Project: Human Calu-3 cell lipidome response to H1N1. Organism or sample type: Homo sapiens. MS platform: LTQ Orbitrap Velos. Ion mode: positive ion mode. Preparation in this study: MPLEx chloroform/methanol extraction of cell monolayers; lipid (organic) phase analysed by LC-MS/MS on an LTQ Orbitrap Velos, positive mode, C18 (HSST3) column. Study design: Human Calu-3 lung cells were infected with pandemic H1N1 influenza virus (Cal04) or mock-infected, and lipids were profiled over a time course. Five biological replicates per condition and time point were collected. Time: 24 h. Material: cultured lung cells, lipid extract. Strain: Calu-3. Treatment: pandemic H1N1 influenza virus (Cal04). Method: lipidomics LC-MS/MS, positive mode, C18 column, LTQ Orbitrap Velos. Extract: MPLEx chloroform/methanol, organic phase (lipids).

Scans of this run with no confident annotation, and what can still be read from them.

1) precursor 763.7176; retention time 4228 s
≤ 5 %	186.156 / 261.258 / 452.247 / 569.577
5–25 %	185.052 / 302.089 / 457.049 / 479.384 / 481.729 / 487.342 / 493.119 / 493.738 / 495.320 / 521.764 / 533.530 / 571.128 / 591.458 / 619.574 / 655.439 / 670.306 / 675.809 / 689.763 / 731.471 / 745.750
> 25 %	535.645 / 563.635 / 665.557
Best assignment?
Tentative composition C49H95O5+. A better scan would help confirm this.

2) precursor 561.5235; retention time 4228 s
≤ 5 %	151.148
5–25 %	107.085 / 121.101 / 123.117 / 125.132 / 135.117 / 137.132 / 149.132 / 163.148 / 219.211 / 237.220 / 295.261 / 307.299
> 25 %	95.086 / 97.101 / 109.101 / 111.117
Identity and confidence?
Ranked ion formulas (unconfirmed): C37H69O3+ (score 0.87, explains 97%). By mass alone: 111.117 C8H15+, 97.101 C7H13+, 95.086 C7H11+.

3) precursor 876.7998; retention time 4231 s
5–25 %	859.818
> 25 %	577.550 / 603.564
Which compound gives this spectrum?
The ion is C55H106NO6+. A better scan would help confirm this.

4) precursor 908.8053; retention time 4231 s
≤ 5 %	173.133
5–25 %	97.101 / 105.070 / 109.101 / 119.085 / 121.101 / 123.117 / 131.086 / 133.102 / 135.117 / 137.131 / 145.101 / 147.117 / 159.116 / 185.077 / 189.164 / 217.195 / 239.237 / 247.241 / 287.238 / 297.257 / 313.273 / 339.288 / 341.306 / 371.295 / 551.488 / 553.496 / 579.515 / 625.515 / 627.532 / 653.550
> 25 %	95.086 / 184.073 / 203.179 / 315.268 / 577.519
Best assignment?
By mass alone: 121.101 C9H13+, 109.101 C8H13+, 95.086 C7H11+.

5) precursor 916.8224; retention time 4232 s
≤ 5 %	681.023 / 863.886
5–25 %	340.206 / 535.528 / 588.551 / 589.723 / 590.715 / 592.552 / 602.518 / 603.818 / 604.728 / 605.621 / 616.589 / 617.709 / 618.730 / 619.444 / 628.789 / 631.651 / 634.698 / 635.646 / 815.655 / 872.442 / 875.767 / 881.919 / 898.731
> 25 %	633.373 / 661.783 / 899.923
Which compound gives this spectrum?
Tentative composition C58H108NO6+. What was isolated is the M+2 isotope of that ion.

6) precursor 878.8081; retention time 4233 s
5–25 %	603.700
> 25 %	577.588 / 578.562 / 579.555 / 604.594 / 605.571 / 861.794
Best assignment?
The ion is C55H106NO6+. What was isolated is the M+2 isotope of that ion.

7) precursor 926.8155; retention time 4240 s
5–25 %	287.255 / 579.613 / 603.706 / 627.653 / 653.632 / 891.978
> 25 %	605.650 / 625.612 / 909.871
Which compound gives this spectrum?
Tentative composition C59H108NO6+. A better scan would help confirm this. Confidence 0.86.

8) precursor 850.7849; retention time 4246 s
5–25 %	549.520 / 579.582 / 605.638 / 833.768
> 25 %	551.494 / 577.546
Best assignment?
Tentative composition C53H104NO6+.

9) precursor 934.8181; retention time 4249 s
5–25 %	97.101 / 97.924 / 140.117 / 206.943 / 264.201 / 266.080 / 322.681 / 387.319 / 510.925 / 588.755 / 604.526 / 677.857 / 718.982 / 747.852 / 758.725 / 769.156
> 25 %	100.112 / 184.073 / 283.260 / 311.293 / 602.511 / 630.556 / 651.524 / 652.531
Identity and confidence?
By mass alone: 100.112 C6H14N+, 97.101 C7H13+.

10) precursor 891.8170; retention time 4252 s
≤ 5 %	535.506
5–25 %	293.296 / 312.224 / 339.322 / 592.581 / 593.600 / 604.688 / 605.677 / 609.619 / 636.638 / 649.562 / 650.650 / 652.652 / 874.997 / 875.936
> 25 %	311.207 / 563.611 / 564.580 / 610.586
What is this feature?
Tentative composition C56H108NO6+. What was isolated is the M+1 isotope of that ion.

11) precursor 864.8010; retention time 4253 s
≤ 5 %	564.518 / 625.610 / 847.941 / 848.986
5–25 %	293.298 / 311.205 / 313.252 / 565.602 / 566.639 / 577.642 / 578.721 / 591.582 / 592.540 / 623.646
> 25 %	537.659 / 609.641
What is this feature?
Tentative composition C54H106NO6+.

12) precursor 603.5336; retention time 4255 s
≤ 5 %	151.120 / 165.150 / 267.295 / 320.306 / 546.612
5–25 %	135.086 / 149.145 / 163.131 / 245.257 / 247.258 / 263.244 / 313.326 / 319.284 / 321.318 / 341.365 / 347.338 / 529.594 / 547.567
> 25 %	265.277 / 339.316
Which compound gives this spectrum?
The ion is C39H71O4+. A better scan would help confirm this.

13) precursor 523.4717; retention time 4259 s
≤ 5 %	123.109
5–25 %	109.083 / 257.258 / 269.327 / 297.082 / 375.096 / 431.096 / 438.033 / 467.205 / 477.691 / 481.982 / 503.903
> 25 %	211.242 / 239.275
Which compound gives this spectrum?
The ion is C33H63O4+. A better scan would help confirm this.

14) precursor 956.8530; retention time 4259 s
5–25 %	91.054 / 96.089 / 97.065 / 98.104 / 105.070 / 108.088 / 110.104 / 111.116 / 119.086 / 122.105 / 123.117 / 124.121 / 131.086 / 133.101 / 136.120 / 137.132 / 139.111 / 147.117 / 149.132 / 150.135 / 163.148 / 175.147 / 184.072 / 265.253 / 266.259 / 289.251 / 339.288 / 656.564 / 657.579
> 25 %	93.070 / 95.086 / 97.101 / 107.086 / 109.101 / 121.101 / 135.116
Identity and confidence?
Tentative composition C61H112NO6+.

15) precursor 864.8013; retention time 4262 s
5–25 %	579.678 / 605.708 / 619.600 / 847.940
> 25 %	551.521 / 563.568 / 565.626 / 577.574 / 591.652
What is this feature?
Fragments: 619.600 C41H79O3+, 565.626 C39H81O+. Tentative composition C54H106NO6+.

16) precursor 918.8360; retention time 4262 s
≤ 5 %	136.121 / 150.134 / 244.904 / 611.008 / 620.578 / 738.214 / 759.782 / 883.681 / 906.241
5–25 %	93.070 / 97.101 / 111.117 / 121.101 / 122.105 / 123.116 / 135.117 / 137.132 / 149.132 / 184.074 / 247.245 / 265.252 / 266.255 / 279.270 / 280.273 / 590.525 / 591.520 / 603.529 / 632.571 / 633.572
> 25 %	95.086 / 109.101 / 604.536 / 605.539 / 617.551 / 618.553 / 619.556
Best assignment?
The ion is C58H110NO6+. Class: Glycerolipids. What was isolated is the M+2 isotope of that ion. Confidence 0.92.
